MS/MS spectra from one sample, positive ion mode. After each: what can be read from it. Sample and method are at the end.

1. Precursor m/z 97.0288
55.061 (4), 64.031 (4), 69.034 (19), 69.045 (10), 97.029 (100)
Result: Best ion formula, uncertain: C5H5O2+. Estimated probability 0.51. It comes off at 444 s.
Assigned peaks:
- 69.034 C4H5O+ (loss of CO)
- 97.029 C5H5O2+ (precursor)
Ranked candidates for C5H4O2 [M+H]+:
- 0.34 Furfural, O=Cc1ccco1
- 0.66 other

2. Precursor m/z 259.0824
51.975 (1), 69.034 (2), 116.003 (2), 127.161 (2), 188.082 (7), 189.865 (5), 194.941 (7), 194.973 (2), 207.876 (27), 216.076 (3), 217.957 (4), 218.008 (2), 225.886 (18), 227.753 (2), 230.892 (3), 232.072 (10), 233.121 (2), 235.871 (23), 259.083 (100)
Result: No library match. No confident formula. Losses from the precursor: HCN to 232.072, HNCO to 216.076. Small ions: 69.034 C4H5O+. It comes off at 461 s.

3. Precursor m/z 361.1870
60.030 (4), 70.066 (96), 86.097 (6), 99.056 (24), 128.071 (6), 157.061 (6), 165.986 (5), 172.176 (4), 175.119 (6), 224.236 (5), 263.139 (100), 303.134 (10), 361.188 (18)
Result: C18H25N4O4+; most likely C18H24N4O4 as [M+H]+. No structure assigned. Estimated probability 0.71. It comes off at 402 s.
Assigned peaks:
- 70.066 C4H8N+
- 86.097 C5H12N+
- 99.056 C4H7N2O+
- 128.071 C6H10NO2+
- 157.061 C6H9N2O3+
- 263.139 C14H19N2O3+ (loss of C4H6N2O)
- 303.134 C16H19N2O4+ (loss of C2H6N2)
- 361.188 C18H25N4O4+ (precursor)

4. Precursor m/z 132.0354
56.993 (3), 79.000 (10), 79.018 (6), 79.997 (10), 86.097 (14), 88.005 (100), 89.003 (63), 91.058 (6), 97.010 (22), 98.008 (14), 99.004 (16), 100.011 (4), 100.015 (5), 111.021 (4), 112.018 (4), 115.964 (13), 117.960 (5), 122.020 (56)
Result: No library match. No confident formula. It comes off at 495 s.

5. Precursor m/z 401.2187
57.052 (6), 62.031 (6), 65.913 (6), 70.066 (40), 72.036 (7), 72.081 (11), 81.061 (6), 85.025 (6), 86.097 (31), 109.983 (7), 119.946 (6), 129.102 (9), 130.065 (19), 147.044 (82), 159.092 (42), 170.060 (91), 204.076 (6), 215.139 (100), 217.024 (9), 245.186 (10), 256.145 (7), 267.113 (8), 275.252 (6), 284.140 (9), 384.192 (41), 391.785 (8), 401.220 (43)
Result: Tentatively CC(C)C(NC(=O)C1CCCN1C(=O)C(N)Cc1c[nH]c2ccccc12)C(=O)O or a related isomer (C21H28N4O4, [M+H]+). Estimated probability 0.69. It comes off at 446 s.
Assigned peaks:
- 70.066 C4H8N+
- 72.081 C4H10N+
- 86.097 C5H12N+
- 129.102 C6H13N2O+
- 130.065 C9H8N+
- 147.044 C9H7O2+
- 159.092 C10H11N2+
- 170.060 C11H8NO+
- 215.139 C10H19N2O3+ (loss of C11H10N2O)
- 256.145 C15H18N3O+ (loss of C6H11NO3)
- 267.113 C16H15N2O2+ (loss of C5H14N2O2)
- 284.140 C16H18N3O2+ (loss of C5H11NO2)
- 384.192 C21H26N3O4+ (loss of NH3)
- 401.220 C21H29N4O4+ (precursor)
Ranked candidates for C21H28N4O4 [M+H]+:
- 0.69 CC(C)C(NC(=O)C1CCCN1C(=O)C(N)Cc1c[nH]c2ccccc12)C(=O)O
- 0.31 other

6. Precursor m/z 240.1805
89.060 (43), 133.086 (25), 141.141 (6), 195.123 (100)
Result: Best ion formula, uncertain: C10H26NO5+. Estimated probability 0.88. It comes off at 377 s.
Assigned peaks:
- 89.060 C4H9O2+ (loss of C6H17NO3)
- 195.123 C8H19O5+ (loss of C2H7N)
Ranked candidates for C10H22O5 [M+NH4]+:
- 0.40 3,6,9,12-Tetraoxatetradecan-1-ol, CCOCCOCCOCCOCCO
- 0.60 other

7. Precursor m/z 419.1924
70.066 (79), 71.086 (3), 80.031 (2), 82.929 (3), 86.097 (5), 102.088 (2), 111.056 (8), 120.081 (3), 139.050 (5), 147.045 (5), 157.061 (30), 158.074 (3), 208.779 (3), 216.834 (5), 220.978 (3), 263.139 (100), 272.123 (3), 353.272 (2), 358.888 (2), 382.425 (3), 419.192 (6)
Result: C20H27N4O6+; most likely C20H26N4O6 as [M+H]+. No structure assigned. Estimated probability 0.88. It comes off at 413 s.
Assigned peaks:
- 70.066 C4H8N+
- 86.097 C5H12N+
- 111.056 C5H7N2O+
- 139.050 C6H7N2O2+
- 147.045 C9H7O2+
- 157.061 C6H9N2O3+
- 263.139 C14H19N2O3+ (loss of C6H8N2O3)
- 419.192 C20H27N4O6+ (precursor)

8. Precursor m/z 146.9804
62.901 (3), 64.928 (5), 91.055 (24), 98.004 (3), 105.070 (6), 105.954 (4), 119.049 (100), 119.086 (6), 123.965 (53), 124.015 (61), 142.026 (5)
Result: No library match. No confident formula. It comes off at 468 s.

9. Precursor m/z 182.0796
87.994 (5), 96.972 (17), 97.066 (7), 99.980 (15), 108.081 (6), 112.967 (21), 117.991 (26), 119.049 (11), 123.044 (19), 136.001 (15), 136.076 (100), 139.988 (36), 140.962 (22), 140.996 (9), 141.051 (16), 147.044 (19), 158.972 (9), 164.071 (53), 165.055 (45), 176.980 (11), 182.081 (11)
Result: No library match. No confident formula. Losses from the precursor: NH3 to 165.055, H2O to 164.071, H2O + NH3 to 147.044. Small ions: 136.076 C8H10NO+, 123.044 C7H7O2+, 108.081 C7H10N+, 97.066 C6H9O+. It comes off at 426 s.

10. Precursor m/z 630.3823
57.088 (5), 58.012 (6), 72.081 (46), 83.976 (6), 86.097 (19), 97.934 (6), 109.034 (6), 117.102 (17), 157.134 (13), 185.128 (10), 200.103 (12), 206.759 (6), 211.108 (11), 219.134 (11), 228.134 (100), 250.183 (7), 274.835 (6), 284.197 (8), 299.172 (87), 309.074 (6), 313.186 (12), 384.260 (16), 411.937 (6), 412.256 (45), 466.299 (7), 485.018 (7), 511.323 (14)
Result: Best ion formula, uncertain: C28H52N7O9+. Estimated probability 0.83. It comes off at 394 s.
Assigned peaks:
- 72.081 C4H10N+
- 86.097 C5H12N+
- 117.102 C5H13N2O+
- 157.134 C8H17N2O+
- 200.103 C8H14N3O3+
- 211.108 C10H15N2O3+
- 228.134 C10H18N3O3+
- 284.197 C14H26N3O3+
- 309.074 C14H9N6O3+
- 313.186 C13H29O8+
- 384.260 C17H38NO8+
- 466.299 C18H40N7O7+ (loss of C10H12O2)

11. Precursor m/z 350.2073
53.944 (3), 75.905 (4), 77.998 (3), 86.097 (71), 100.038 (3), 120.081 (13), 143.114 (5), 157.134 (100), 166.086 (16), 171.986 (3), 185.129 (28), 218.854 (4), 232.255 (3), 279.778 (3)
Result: Likely Ile-Ala-Phe, CCC(C)C(N)C(=O)NC(C)C(=O)NC(Cc1ccccc1)C(=O)O or a close isomer (C18H27N3O4, [M+H]+). Estimated probability 0.71. It comes off at 436 s.
Assigned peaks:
- 86.097 C5H12N+
- 120.081 C8H10N+
- 157.134 C8H17N2O+ (loss of C10H11NO3)
- 166.086 C9H12NO2+ (loss of C9H16N2O2)
- 185.129 C9H17N2O2+ (loss of C9H11NO2)
Ranked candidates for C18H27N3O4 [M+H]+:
- 0.71 Ile-Ala-Phe, CCC(C)C(N)C(=O)NC(C)C(=O)NC(Cc1ccccc1)C(=O)O
- 0.06 Leu-Ala-Phe, CC(C)CC(N)C(=O)NC(C)C(=O)NC(Cc1ccccc1)C(=O)O
- 0.23 other

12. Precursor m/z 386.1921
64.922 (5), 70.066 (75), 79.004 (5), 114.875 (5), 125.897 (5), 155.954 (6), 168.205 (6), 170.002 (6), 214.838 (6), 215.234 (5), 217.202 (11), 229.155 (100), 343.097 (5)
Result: Best ion formula, uncertain: C17H28N3O7+. Estimated probability 0.79. It comes off at 495 s.
Assigned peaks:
- 70.066 C4H8N+
- 229.155 C11H21N2O3+ (loss of C6H7NO4)
Ranked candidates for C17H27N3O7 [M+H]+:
- 0.09 CC(C)CC(NC(=O)C1CCCN1C(=O)CNC(=O)CCC(=O)O)C(=O)O (in silico)
- 0.04 CC(=O)NC(CC(=O)O)C(=O)N1CCCC1C(=O)NC(CC(C)C)C(=O)O (in silico)
- 0.03 CCC(C)C(NC(=O)C1CCCN1C(=O)C(CC(=O)O)NC(C)=O)C(=O)O (in silico)
- 0.84 other

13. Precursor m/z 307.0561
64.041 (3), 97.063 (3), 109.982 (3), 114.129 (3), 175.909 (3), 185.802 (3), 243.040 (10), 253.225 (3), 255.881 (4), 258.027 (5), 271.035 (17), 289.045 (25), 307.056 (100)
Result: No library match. No confident formula. Losses from the precursor: H2O to 289.045, CH2O2 + H2O to 243.040. It comes off at 408 s.

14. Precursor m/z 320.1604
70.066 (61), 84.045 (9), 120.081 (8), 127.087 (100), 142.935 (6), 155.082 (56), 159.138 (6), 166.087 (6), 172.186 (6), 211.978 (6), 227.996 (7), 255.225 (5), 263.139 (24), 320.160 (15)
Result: Likely Gly-Pro-Phe, NCC(=O)N1CCCC1C(=O)NC(Cc1ccccc1)C(=O)O or a close isomer (C16H21N3O4, [M+H]+). Estimated probability 0.77. It comes off at 395 s.
Assigned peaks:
- 70.066 C4H8N+
- 84.045 C4H6NO+
- 120.081 C8H10N+
- 127.087 C6H11N2O+ (loss of C10H11NO3)
- 155.082 C7H11N2O2+ (loss of C9H11NO2)
- 166.087 C9H12NO2+ (loss of C7H10N2O2)
- 263.139 C14H19N2O3+ (loss of C2H3NO)
- 320.160 C16H22N3O4+ (precursor)
Ranked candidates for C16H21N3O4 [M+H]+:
- 0.77 Gly-Pro-Phe, NCC(=O)N1CCCC1C(=O)NC(Cc1ccccc1)C(=O)O
- 0.23 other

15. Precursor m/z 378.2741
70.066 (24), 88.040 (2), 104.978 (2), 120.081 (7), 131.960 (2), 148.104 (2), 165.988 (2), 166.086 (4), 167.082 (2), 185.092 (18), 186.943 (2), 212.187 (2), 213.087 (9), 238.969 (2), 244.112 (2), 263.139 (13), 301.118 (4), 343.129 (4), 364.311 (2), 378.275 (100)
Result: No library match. Ranked ion formulas (unconfirmed): C21H36N3O3+ (score 0.14, explains 50%). Small ions: 167.082 C8H11N2O2+, 120.081 C8H10N+, 88.040 C3H6NO2+, 70.066 C4H8N+. It comes off at 422 s.

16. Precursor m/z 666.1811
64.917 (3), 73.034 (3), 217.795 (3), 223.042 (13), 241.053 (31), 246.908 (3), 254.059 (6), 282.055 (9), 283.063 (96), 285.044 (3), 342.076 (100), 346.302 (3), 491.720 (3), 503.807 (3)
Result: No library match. Ranked ion formulas (unconfirmed): C33H32NO14+ (score 0.59, explains 75%). Losses from the precursor: C12H20O10 to 342.076. It comes off at 467 s.

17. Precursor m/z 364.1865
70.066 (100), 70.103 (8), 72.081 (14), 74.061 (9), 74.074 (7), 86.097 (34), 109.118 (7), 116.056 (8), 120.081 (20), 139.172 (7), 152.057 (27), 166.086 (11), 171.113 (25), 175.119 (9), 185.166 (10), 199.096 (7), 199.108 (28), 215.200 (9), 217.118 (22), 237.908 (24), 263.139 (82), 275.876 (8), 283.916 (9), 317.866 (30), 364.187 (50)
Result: Tentatively Thr-Pro-Phe, CC(O)C(N)C(=O)N1CCCC1C(=O)NC(Cc1ccccc1)C(=O)O or a related isomer (C18H25N3O5, [M+H]+). Estimated probability 0.69. It comes off at 398 s.
Assigned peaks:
- 70.066 C4H8N+
- 72.081 C4H10N+
- 74.061 C3H8NO+
- 86.097 C5H12N+
- 120.081 C8H10N+
- 166.086 C9H12NO2+ (loss of C9H14N2O3)
- 171.113 C8H15N2O2+ (loss of C10H11NO3)
- 185.166 C10H21N2O+ (loss of C8H5NO4)
- 199.108 C9H15N2O3+ (loss of C9H11NO2)
- 217.118 C9H17N2O4+ (loss of C9H9NO)
- 263.139 C14H19N2O3+ (loss of C4H7NO2)
- 364.187 C18H26N3O5+ (precursor)
Ranked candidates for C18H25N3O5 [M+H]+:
- 0.69 Thr-Pro-Phe, CC(O)C(N)C(=O)N1CCCC1C(=O)NC(Cc1ccccc1)C(=O)O
- 0.31 other

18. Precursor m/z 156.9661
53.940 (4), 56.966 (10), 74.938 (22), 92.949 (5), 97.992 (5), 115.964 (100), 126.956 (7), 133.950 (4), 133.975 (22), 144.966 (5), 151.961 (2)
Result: Likely inorganic or metal-containing ion. Estimated probability 0.80. It comes off at 452 s.

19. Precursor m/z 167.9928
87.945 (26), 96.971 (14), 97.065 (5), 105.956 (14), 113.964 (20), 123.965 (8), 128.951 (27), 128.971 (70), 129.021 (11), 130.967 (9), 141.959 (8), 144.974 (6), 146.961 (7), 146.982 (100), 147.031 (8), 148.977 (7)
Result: Likely inorganic or metal-containing ion. Estimated probability 0.80. It comes off at 473 s.

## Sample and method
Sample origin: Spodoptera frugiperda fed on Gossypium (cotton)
Mass spectrometer: Q Exactive
Preparation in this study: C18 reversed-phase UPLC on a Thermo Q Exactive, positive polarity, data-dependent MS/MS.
Method: C18 reversed phase UPLC, positive mode, Q Exactive
Material: larval midgut content
Study: Massive Cotton pos gutcontent faeces
Repository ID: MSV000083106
